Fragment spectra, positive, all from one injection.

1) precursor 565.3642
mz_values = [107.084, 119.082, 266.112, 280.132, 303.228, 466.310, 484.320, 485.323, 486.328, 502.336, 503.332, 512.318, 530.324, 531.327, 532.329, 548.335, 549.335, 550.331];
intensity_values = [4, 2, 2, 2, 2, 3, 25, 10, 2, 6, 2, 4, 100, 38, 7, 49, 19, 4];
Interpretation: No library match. Ranked ion formulas (unconfirmed): C29H49N4O7+ 0.09. Neutral losses: NH3 to 548.335, H2O + NH3 to 530.324. Retention time: 1589 s.

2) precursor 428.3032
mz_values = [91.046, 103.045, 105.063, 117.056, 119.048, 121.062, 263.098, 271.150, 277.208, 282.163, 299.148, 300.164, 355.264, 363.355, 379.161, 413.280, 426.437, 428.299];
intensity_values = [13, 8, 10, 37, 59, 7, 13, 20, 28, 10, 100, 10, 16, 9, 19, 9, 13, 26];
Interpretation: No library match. Ranked ion formulas (unconfirmed): C23H42NO6+ 0.12. Retention time: 1607 s.

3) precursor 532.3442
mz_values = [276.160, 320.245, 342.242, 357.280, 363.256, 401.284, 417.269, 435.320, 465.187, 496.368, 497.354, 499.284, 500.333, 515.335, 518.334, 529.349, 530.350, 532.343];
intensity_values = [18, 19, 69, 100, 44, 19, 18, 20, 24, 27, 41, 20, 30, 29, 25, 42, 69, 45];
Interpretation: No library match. No formula scored well. Neutral losses: HCl to 496.368. Retention time: 1573 s.

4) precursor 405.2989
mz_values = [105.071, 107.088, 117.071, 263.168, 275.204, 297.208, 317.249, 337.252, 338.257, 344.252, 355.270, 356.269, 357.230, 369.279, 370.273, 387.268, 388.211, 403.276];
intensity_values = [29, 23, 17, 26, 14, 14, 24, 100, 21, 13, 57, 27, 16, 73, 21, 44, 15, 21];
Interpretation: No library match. No formula scored well. Neutral losses: 2 H2O to 369.279. Fragments with one fitting formula: 117.071 C9H9+, 105.071 C8H9+. Retention time: 1546 s.

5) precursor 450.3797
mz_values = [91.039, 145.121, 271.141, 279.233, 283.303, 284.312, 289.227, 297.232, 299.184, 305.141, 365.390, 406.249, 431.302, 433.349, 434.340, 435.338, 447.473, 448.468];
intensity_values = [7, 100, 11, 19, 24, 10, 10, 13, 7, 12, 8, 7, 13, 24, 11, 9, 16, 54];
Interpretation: Fragments: 145.121 C8H17O2+, 91.039 C3H7O3+. Ion formula probably C24H52NO6+. Retention time: 1614 s.

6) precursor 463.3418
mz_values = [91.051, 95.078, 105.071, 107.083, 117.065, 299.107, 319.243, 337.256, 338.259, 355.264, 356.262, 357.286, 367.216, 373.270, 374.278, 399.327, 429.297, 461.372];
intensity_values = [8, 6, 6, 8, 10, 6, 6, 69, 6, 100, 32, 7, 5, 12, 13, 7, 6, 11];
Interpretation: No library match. No formula scored well. Fragments with one fitting formula: 117.065 C4H9N2O2+, 105.071 C8H9+. Retention time: 1609 s.

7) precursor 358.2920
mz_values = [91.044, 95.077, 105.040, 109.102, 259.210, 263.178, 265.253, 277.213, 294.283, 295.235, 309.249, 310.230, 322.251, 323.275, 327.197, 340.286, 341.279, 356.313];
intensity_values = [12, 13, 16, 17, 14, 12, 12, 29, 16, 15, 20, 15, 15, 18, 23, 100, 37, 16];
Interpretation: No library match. No formula scored well. Fragments with one fitting formula: 109.102 C8H13+. Retention time: 1626 s.

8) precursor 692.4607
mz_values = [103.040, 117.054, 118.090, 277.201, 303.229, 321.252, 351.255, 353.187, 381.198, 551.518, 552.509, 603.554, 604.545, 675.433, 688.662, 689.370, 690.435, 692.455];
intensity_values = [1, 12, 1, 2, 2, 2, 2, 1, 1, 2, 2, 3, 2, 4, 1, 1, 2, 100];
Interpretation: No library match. No formula scored well. Neutral losses: NH3 to 675.433. Fragments with one fitting formula: 117.054 C5H9O3+, 103.040 C4H7O3+. Retention time: 1548 s.

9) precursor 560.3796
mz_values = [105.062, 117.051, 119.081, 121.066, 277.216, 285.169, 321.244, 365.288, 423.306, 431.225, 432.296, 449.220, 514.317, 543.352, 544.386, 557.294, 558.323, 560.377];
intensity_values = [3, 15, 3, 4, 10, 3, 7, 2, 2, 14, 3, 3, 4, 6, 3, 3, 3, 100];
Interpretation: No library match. No formula scored well. Neutral losses: NH3 to 543.352. Fragments with one fitting formula: 121.066 C8H9O+, 119.081 C4H11N2O2+. Retention time: 1574 s.

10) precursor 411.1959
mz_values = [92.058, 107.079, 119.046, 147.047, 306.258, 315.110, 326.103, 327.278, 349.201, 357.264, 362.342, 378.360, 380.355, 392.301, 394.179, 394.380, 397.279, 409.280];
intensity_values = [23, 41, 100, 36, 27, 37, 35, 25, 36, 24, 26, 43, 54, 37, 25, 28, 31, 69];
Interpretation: Peaks explained: 349.201 C20H29O5+, 147.047 C6H11O2S+, 119.046 C3H7N2O3+. Ion formula probably C20H31N2O5S+. Retention time: 1612 s.

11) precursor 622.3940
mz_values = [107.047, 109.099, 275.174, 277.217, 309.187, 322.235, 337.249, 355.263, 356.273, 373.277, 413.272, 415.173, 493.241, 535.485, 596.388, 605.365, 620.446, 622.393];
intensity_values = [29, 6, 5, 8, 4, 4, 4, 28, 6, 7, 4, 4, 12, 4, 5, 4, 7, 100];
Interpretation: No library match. No formula scored well. Neutral losses: NH3 to 605.365. Retention time: 1571 s.

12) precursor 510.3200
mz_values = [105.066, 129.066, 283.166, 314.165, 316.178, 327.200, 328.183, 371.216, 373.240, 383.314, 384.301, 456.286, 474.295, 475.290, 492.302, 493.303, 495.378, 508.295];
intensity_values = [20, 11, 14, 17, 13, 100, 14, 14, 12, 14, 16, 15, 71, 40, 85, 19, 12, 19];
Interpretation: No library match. No formula scored well. Neutral losses: 3 H2O to 456.286. Fragments with one fitting formula: 129.066 C5H9N2O2+. Retention time: 1606 s.

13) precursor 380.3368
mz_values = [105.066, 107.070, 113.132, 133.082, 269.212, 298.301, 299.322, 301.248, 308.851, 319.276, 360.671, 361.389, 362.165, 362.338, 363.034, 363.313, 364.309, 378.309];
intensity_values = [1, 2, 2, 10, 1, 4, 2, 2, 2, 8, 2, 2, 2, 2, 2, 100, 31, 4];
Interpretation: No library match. No formula scored well. Retention time: 1648 s.

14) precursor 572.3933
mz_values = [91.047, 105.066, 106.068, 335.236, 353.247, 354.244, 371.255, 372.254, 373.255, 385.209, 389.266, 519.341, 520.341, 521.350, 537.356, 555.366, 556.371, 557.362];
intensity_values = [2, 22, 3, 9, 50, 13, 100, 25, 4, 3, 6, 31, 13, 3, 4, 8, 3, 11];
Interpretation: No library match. Ranked ion formulas (unconfirmed): C30H50N7O4+ 0.08. Fragments with one fitting formula: 105.066 C3H9N2O2+. Retention time: 1579 s.

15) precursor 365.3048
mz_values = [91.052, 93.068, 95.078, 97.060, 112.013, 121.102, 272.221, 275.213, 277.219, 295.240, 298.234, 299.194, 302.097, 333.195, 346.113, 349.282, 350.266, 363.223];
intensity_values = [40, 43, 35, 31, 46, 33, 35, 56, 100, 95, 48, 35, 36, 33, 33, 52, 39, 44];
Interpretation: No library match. No formula scored well. Fragments with one fitting formula: 121.102 C9H13+. Retention time: 1540 s.

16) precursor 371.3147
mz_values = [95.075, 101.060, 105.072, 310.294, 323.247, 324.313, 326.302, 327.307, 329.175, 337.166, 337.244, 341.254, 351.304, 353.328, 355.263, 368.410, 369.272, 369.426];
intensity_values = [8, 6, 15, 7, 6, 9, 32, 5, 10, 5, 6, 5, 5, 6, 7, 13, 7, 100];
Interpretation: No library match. No formula scored well. Fragments with one fitting formula: 101.060 C5H9O2+. Retention time: 1660 s.

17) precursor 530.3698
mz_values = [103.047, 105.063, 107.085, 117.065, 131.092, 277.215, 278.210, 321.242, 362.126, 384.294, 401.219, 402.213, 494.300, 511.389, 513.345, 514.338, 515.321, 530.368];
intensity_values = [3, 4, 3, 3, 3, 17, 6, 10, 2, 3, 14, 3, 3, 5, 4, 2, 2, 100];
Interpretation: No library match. No formula scored well. Neutral losses: NH3 to 513.345. Fragments with one fitting formula: 107.085 C8H11+. Retention time: 1598 s.

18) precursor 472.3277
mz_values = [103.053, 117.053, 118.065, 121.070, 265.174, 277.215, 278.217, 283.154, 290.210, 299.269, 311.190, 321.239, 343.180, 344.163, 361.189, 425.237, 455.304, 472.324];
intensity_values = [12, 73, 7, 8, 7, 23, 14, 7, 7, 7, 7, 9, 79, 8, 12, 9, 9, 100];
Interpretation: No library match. No formula scored well. Fragments with one fitting formula: 118.065 C8H8N+. Retention time: 1595 s.

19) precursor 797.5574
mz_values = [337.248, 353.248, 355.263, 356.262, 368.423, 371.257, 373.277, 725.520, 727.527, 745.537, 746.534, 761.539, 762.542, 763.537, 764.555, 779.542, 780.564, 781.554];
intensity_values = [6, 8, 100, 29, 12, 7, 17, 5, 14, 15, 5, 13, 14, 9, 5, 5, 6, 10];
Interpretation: Fragment formulas: 779.542 C48H75O8+, 761.539 C48H73O7+, 373.277 C24H37O3+, 371.257 C24H35O3+, 355.263 C24H35O2+, 353.248 C24H33O2+. Ion formula probably C48H77O9+. Retention time: 1618 s.

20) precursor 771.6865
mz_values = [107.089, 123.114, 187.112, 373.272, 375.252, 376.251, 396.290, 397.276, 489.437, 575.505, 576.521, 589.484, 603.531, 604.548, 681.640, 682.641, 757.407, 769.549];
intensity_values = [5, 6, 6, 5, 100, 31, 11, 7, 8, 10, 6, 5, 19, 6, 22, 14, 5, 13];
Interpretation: Peaks explained: 681.640 C43H85O5+, 375.252 C23H35O4+. Ion formula probably C50H91O5+. Retention time: 1564 s.

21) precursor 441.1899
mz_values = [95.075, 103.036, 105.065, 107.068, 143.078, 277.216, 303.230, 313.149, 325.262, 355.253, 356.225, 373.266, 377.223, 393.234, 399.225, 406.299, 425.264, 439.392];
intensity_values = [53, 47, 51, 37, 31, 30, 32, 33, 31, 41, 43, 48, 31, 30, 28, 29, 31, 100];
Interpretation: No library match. No formula scored well. Fragments with one fitting formula: 105.065 C3H9N2O2+. Retention time: 1621 s.

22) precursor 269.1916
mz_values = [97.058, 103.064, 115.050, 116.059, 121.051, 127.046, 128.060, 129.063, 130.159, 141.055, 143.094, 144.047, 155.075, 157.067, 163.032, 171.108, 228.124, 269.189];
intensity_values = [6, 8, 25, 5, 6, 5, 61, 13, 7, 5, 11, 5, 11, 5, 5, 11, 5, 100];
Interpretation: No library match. No formula scored well. Retention time: 1584 s.

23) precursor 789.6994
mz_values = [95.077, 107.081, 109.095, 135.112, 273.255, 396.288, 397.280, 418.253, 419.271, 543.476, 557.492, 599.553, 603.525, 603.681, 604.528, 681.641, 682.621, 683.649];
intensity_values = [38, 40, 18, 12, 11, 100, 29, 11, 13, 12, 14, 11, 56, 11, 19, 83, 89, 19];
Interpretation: Peaks explained: 681.641 C43H85O5+, 603.681 C43H87+, 557.492 C37H65O3+, 543.476 C36H63O3+. Ion formula probably C50H93O6+. Retention time: 1563 s.

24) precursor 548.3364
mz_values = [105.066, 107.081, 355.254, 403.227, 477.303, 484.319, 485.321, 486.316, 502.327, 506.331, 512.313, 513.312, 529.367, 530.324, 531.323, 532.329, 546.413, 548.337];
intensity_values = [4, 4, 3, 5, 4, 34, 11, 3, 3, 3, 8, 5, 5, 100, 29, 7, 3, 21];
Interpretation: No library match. No formula scored well. Neutral losses: H2O to 530.324, CH2O2 + H2O to 484.319. Retention time: 1590 s.

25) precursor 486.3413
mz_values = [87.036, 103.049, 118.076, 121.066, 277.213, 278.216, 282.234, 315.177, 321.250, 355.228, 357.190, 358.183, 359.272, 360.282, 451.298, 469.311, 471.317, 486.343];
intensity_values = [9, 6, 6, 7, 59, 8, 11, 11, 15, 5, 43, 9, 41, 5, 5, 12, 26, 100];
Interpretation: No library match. No formula scored well. Fragments with one fitting formula: 121.066 C8H9O+. Retention time: 1611 s.

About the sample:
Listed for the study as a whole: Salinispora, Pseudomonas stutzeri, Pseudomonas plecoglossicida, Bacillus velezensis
Acquired on: micrOTOF-Q II
Preparation in this study: Cultivation in A1 liquid medium, ethyl acetate extraction, LC-MS on micrOTOF-Q II.
Study design: Marine bacterial isolates were grown in A1 liquid medium and extracted with ethyl acetate for molecular networking. The runs cover different isolates plus a medium control.
Run details: material: culture extract; extract: ethyl acetate; medium: A1 liquid medium
Dataset: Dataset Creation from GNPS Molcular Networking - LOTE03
Keywords: Marine, Bacteria
